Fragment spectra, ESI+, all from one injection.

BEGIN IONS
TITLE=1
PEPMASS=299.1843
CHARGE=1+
55.0547 5 C4H7+
57.0703 5 C4H9+
67.0545 8 C5H7+
69.0702 7 C5H9+
71.0495 6 C4H7O+
79.0544 27 C6H7+
81.0700 27 C6H9+
83.0857 3
85.0649 4
89.0597 24 C4H9O2+
91.0542 6 C7H7+
93.0699 39 C7H9+
95.0855 23 C7H11+
97.0647 5 C6H9O+
105.0698 38 C8H9+ (loss of C8H18O5)
107.0854 14 C8H11+ (loss of C8H16O5)
109.1011 15 C8H13+ (loss of C8H14O5)
119.0855 28 C9H11+ (loss of C7H16O5)
121.1011 100 C9H13+ (loss of C7H14O5)
122.1044 4
123.0803 17 C8H11O+ (loss of C8H16O4)
123.1166 3
125.0961 17 C8H13O+ (loss of C8H14O4)
133.0861 13
133.1011 39
135.1166 14 C10H15+ (loss of C6H12O5)
137.0961 3
137.1324 6 C10H17+ (loss of C6H10O5)
161.1325 86 C12H17+ (loss of C4H10O5)
162.1356 5
177.1127 3
179.1430 22 C12H19O+ (loss of C4H8O4)
183.1016 9 C10H15O3+ (loss of C6H12O2)
239.1648 8 C14H23O3+ (loss of C2H4O2)
259.1115 4
283.1744 8
END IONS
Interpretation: Ion C16H27O5+, likely [M+H]+ of C16H26O5; structure open. Retention 4.8 min.

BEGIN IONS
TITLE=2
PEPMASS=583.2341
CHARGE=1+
67.0546 7 C5H7+
73.0286 21 C3H5O2+
79.0543 13 C6H7+
81.0335 15 C5H5O+
81.0698 25 C6H9+
87.0439 23 C4H7O2+
89.0597 100 C4H9O2+
91.0541 17 C7H7+
93.0696 18 C7H9+
95.0854 20 C7H11+
105.0698 15 C8H9+
107.0851 16 C8H11+
117.0696 20 C9H9+
119.0854 19 C9H11+
121.0647 11 C8H9O+
131.0853 23 C10H11+
133.0858 49
142.9384 17
143.0852 14 C11H11+
147.0800 13 C10H11O+
155.0856 14 C12H11+
157.1009 11 C12H13+
159.1168 22 C12H15+
171.1377 20 C10H19O2+
177.1120 14 C8H17O4+
183.1163 13 C14H15+
199.0211 7 C6H8NaO6+
201.1274 42 C14H17O+
261.1486 22 C16H21O3+
321.1687 46 C18H25O5+
343.1505 15 C18H24NaO5+
403.1716 29 C20H28NaO7+ (loss of C6H12O6)
447.3463 10
463.1944 40
523.2104 39
583.2322 70 precursor
END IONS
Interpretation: Tentative composition C26H40NaO13+. This scan alone may not settle the call. Retention 4.8 min.

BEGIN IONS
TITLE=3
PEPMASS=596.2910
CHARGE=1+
59.0497 11 C3H7O+
67.0546 11 C5H7+
73.0286 23 C3H5O2+
73.0650 10 C4H9O+
79.0543 5 C6H7+
80.0547 13
81.0700 13 C6H9+
86.0965 10 C5H12N+
87.0442 29 C4H7O2+
89.0597 100 C4H9O2+
91.0542 4 C7H7+
93.0699 12 C7H9+
95.0853 16 C7H11+
102.0677 9
103.0389 5 C4H7O3+
105.0696 5 C8H9+
107.0855 10 C8H11+
109.1014 4 C8H13+
117.0700 5 C9H9+
117.0913 5 C6H13O2+
119.0854 4
124.0805 5
126.0551 11 C6H8NO2+
129.0699 4 C10H9+
131.0705 9 C6H11O3+
131.0856 12 C10H11+
133.0858 54
145.1007 5 C11H13+
157.1011 13 C12H13+
177.1126 17 C8H17O4+
199.1480 4 C15H19+
204.0866 10 C8H14NO5+
242.9848 4
447.3511 5
555.2639 30 C24H43O14+ (loss of C2H3N)
573.2762 22
END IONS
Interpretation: Tentative composition C26H46NO14+. This ion alone may not settle the call. Retention 4.8 min.

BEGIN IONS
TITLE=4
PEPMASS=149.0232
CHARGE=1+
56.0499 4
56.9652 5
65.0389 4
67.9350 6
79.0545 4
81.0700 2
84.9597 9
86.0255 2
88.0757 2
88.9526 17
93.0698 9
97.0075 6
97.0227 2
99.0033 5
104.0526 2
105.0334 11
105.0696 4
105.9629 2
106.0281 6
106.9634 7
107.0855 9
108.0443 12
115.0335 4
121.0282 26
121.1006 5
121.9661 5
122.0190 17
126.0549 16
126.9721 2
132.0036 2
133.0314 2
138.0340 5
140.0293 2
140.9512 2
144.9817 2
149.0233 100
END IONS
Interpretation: Ion formula C8H5O3+; adduct and structure open. Possibly formed in the source. Retention 4.9 min.

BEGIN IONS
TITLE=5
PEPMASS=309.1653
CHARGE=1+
56.9652 16
57.0339 4 C3H5O+
59.0494 3 C3H7O+
67.0544 4 C5H7+
71.0495 3 C4H7O+
79.0544 5 C6H7+
81.0700 4 C6H9+
83.0102 3 C2H4NaO2+
83.0856 4 C6H11+
84.9599 6
85.0647 6 C5H9O+
93.0699 3 C7H9+
95.0854 3 C7H11+
107.0855 18 C8H11+
109.1012 6 C8H13+
121.1009 4 C9H13+ (loss of C6H13NaO5)
125.0960 24 C8H13O+ (loss of C7H13NaO4)
149.1324 14 C11H17+ (loss of C4H9NaO5)
167.1430 12 C11H19O+ (loss of C4H7NaO4)
189.0881 3 C10H14NaO2+ (loss of C5H12O3)
189.1251 4 C11H18NaO+ (loss of C4H8O4)
227.0956 8
227.1276 3 C12H19O4+ (loss of C3H7NaO)
245.1056 14
249.1094 24 C12H18NaO4+ (loss of C3H8O)
249.1456 51 C13H22NaO3+ (loss of C2H4O2)
250.1486 3
263.1165 13
265.0924 11
274.0967 7
274.9055 3
281.1263 4
283.1025 19
286.9319 9
292.1065 3
309.1663 100 precursor
END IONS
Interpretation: Tentative composition C15H26NaO5+. This scan alone may not settle the call. Retention 4.9 min.

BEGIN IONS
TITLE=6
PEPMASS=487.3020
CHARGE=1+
55.0547 3 C4H7+
59.0494 7 C3H7O+
67.0544 3 C5H7+
69.0699 4 C5H9+
71.0493 7 C4H7O+
73.0286 14 C3H5O2+
79.0543 8 C6H7+
81.0699 6 C6H9+
83.0855 3 C6H11+
85.0283 7 C4H5O2+
87.0441 10 C4H7O2+
89.0597 35
93.0695 3 C7H9+
95.0855 6 C7H11+
99.0438 7 C5H7O2+
105.0694 4 C8H9+
107.0855 6 C8H11+
109.1008 4 C8H13+
113.0594 10 C6H9O2+
119.0855 3 C9H11+
121.1012 3 C9H13+
131.0854 3 C10H11+
133.0856 16
133.1013 3
177.1119 7
187.1474 3 C14H19+
232.1178 7
401.1307 16
424.2915 6
425.3011 26 C26H42NaO3+ (loss of CH2O3)
445.2247 11
446.2316 6
463.2362 8
464.2389 3
469.2912 17 C27H42NaO5+ (loss of H2O)
487.3027 100 precursor
END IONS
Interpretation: Tentative composition C27H44NaO6+. Retention 4.9 min.
Structure candidates for C27H44O6 [M+Na]+, most likely first: 0.26 Ecdysone, CC(C(O)CCC(C)(C)O)C1CCC2(O)C3=CC(=O)C4CC(O)C(O)CC4(C)C3CCC12C; 0.04 Ponasterone A, CC(C)CCC(O)C(C)(O)C1CCC2(O)C3=CC(=O)C4CC(O)C(O)CC4(C)C3CCC12C; 0.70 not listed

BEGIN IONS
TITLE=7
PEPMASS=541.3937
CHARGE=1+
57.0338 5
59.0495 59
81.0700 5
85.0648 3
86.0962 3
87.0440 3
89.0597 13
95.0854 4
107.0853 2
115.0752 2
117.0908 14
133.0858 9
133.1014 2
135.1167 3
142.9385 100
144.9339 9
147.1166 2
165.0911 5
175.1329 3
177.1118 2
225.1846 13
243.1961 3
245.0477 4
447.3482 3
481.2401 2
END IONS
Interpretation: Tentative composition C27H57O10+. This ion alone may not settle the call. Some main peaks are unassigned, so the spectrum may be mixed. Retention 4.9 min.

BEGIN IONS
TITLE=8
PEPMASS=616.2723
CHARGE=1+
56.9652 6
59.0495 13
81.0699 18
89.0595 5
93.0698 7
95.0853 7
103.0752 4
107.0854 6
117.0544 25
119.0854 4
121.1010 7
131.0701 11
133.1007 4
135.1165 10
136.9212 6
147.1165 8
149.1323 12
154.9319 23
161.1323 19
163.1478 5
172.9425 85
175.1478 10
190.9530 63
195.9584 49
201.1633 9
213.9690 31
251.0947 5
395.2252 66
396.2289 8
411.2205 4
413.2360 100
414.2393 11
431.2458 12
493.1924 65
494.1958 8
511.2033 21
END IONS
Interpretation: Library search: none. Formula: undetermined. Fragments with one fitting formula: 161.1323 C12H17+, 149.1323 C11H17+, 147.1165 C11H15+, 135.1165 C10H15+, 131.0701 C6H11O3+, 121.1010 C9H13+, 117.0544 C5H9O3+, 107.0854 C8H11+, 95.0853 C7H11+, 93.0698 C7H9+, 81.0699 C6H9+, 59.0495 C3H7O+. Retention 4.9 min.

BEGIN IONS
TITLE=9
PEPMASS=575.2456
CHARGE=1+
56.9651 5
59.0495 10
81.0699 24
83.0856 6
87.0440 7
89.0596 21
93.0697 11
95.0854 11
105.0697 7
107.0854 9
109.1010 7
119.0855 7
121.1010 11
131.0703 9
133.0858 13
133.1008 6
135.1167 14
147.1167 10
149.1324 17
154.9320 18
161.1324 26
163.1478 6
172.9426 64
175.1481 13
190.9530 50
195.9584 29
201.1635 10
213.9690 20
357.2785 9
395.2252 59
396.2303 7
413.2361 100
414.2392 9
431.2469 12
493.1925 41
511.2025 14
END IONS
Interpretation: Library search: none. Formula: undetermined. Fragments with one fitting formula: 163.1478 C12H19+, 161.1324 C12H17+, 149.1324 C11H17+, 147.1167 C11H15+, 135.1167 C10H15+, 131.0703 C6H11O3+, 121.1010 C9H13+, 119.0855 C9H11+, 109.1010 C8H13+, 107.0854 C8H11+, 105.0697 C8H9+, 95.0854 C7H11+, 93.0697 C7H9+, 89.0596 C4H9O2+, 87.0440 C4H7O2+, 83.0856 C6H11+, 81.0699 C6H9+, 59.0495 C3H7O+. Possible markers: 89.0596 (polyethylene glycol unit). Retention 4.9 min.

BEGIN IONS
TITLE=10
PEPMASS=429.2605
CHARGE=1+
58.0655 3
59.0495 4 C3H7O+
67.0544 3 C5H7+
69.0702 3 C5H9+
81.0700 5 C6H9+
87.0440 4 C4H7O2+
89.0596 5
93.0696 3 C7H9+
95.0855 8 C7H11+
99.0441 2 C5H7O2+
105.0697 3 C8H9+
107.0854 4 C8H11+
109.1012 5 C8H13+
119.0854 7 C9H11+
121.1008 3 C9H13+
131.0703 2 C6H11O3+
133.1012 4
135.1163 3 C10H15+
145.1009 4 C11H13+
147.1166 4 C11H15+
159.1168 3 C12H15+
161.1322 3 C12H17+
171.1166 3 C13H15+
173.0959 4 C12H13O+
173.1319 4 C13H17+
191.1069 3 C12H15O2+
213.1632 3 C16H21+
267.1744 3
355.2628 5 C24H35O2+ (loss of H3NaO3)
356.2655 3
357.2693 14
375.2755 4
393.2781 4
401.1306 5
411.2887 3
429.2594 100 precursor
END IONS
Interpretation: Tentative composition C24H38NaO5+. Retention 4.9 min.

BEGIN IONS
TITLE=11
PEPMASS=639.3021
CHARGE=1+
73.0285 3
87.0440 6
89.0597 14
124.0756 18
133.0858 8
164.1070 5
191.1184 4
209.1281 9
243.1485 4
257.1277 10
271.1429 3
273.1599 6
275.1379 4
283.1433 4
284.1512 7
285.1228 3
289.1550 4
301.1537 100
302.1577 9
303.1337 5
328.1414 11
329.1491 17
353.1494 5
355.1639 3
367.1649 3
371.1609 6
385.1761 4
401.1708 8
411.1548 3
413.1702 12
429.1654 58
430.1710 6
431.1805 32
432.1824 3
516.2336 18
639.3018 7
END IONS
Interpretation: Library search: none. Formula: undetermined. Fragments with one fitting formula: 124.0756 C7H10NO+, 89.0597 C4H9O2+, 87.0440 C4H7O2+. Retention 4.9 min.

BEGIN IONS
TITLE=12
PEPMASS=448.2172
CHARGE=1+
67.0545 2
79.0543 3
81.0699 5 C6H9+
85.0648 3
89.0597 2
91.0541 25 C7H7+
93.0698 8 C7H9+
95.0855 3
105.0698 13 C8H9+
107.0855 5 C8H11+
117.0698 5 C9H9+
119.0854 32 C9H11+
121.1011 7 C9H13+
131.0854 11 C10H11+
133.1011 100
134.1043 4
135.0804 3
135.1168 2
145.1011 7 C11H13+
147.0804 5 C10H11O+
147.1168 4 C11H15+
149.0959 4 C10H13O+
149.1323 5 C11H17+
165.0910 7 C10H13O2+
173.1324 25 C13H17+
183.1015 4
191.1068 2
191.1428 27 C13H19O+
225.1119 9 C12H17O4+
251.1270 3
251.1634 11 C15H23O3+ (loss of C5H11NO7)
285.1321 7 C14H21O6+ (loss of C6H13NO4)
311.1481 4 C16H23O6+ (loss of C4H11NO4)
311.1846 7 C17H27O5+ (loss of C3H7NO5)
END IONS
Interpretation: Ion C20H34NO10+, likely [M+NH4]+ of C20H30O10; structure open. Retention 4.9 min.
Structure candidates for C20H30O10 [M+NH4]+, most likely first: 0.29 CC(=O)OC(C)CC(CC(CC1CC(OC(C)=O)CC(=O)O1)OC(C)=O)OC(C)=O; 0.03 CC(=O)OCC1C(COC(C)=O)C(COC(C)=O)C(COC(C)=O)C1COC(C)=O; 0.68 not listed

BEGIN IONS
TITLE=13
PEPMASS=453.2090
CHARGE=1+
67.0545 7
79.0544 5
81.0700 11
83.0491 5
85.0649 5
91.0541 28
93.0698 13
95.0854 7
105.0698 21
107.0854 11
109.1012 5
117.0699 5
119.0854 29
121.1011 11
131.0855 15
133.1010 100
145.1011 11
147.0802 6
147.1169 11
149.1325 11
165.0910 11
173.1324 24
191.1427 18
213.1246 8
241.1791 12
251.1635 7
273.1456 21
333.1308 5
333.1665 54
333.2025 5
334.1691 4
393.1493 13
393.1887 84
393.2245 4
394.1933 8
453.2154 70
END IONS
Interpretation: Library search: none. Candidate ion formulas, none certain: C21H34NaO9+ (score 0.31, explains 96%). Mass differences fit C2H4O2 to 393.1887, C6H12O6 to 273.1456. Fragments with one fitting formula: 173.1324 C13H17+, 149.1325 C11H17+, 147.1169 C11H15+, 145.1011 C11H13+, 131.0855 C10H11+, 121.1011 C9H13+, 119.0854 C9H11+, 109.1012 C8H13+, 107.0854 C8H11+, 105.0698 C8H9+, 95.0854 C7H11+, 93.0698 C7H9+, 91.0541 C7H7+, 85.0649 C5H9O+, 81.0700 C6H9+, 67.0545 C5H7+. Possible markers: 91.0541 (benzyl or tropylium). Retention 4.9 min.

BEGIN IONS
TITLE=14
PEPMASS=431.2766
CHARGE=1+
67.0545 2 C5H7+
69.0700 2 C5H9+
81.0699 3 C6H9+
85.0646 2 C5H9O+
87.0440 2 C4H7O2+
89.0597 14
93.0697 2 C7H9+
95.0855 4 C7H11+
105.0700 2 C8H9+
107.0854 2 C8H11+
109.1011 5 C8H13+
119.0855 3 C9H11+
121.1007 1 C9H13+
131.0852 1 C10H11+
133.0858 9
133.1010 3
135.1168 2 C10H15+
145.1011 2 C11H13+
147.1167 1 C11H15+
149.1324 1 C11H17+
159.1167 2 C12H15+
161.1325 2 C12H17+
173.1323 1 C13H17+
175.1108 3 C12H15O+
177.1118 2
184.1155 2
201.1637 1 C15H21+
230.1208 7
253.1946 2
258.1511 3
285.1840 2
395.2935 2
403.1451 1
413.3036 4
415.2533 1
431.2761 100 precursor
END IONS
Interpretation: Ion C24H40NaO5+, likely [M+Na]+ of C24H40O5; structure open. This scan alone may not settle the call. Retention 4.9 min.

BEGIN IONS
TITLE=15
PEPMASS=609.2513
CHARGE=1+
67.0545 17 C5H7+
71.0493 19 C4H7O+
73.0286 16 C3H5O2+
79.0545 17 C6H7+
81.0699 20 C6H9+
87.0440 27 C4H7O2+
89.0597 87 C4H9O2+
91.0542 19 C7H7+
93.0698 24 C7H9+
95.0492 26 C6H7O+
105.0698 37 C8H9+
117.0699 29 C9H9+
119.0857 20 C9H11+
128.0620 18 C10H8+•
129.0699 32 C10H9+
131.0854 22 C10H11+
133.0857 43
141.0699 20 C11H9+
143.0854 100 C11H11+
145.1011 14 C11H13+
147.0804 13 C10H11O+
155.0852 15 C12H11+
157.1012 20 C12H13+
167.0858 16 C13H11+
169.1010 37 C13H13+
177.1119 15 C8H17O4+
185.1330 14 C14H17+
209.1320 14 C16H17+
227.1431 74 C16H19O+
287.1640 15 C18H23O3+
309.1447 21 C18H22NaO3+
369.1671 25 C20H26NaO5+
429.1882 31 C22H30NaO7+ (loss of C6H12O6)
489.2083 46 C24H34NaO9+ (loss of C4H8O4)
549.2296 65 C26H38NaO11+ (loss of C2H4O2)
609.2509 96 precursor
END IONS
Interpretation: Ion C28H42NaO13+, likely [M+Na]+ of C28H42O13; structure open. Retention 4.9 min.

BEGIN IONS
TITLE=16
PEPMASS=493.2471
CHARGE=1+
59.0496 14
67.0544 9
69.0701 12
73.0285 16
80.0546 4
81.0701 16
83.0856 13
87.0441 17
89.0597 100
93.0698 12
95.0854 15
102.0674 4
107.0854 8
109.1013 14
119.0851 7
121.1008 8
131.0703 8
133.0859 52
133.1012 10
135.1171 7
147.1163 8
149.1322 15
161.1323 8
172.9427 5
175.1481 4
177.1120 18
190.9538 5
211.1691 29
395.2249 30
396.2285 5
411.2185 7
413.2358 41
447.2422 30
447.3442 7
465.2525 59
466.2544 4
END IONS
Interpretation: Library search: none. Candidate ion formulas, none certain: C24H37N4O5S+ (score 0.10, explains 100%). Mass differences fit CO to 465.2525, CH2O2 to 447.2422. Fragments with one fitting formula: 161.1323 C12H17+, 149.1322 C11H17+, 147.1163 C11H15+, 135.1171 C10H15+, 131.0703 C6H11O3+, 121.1008 C9H13+, 119.0851 C9H11+, 109.1013 C8H13+, 107.0854 C8H11+, 95.0854 C7H11+, 93.0698 C7H9+, 89.0597 C4H9O2+, 87.0441 C4H7O2+, 83.0856 C6H11+, 81.0701 C6H9+, 73.0285 C3H5O2+, 69.0701 C5H9+, 67.0544 C5H7+, 59.0496 C3H7O+. Possible markers: 89.0597 (polyethylene glycol unit). Retention 4.9 min.

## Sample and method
Source: Homo sapiens
Acquired on: Q Exactive
Study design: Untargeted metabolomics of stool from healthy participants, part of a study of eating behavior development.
Clinical group: healthy
Extract: ethanol-water (9:1)
Material: stool
Method: C18 RP-UHPLC, Q Exactive, positive mode
Project: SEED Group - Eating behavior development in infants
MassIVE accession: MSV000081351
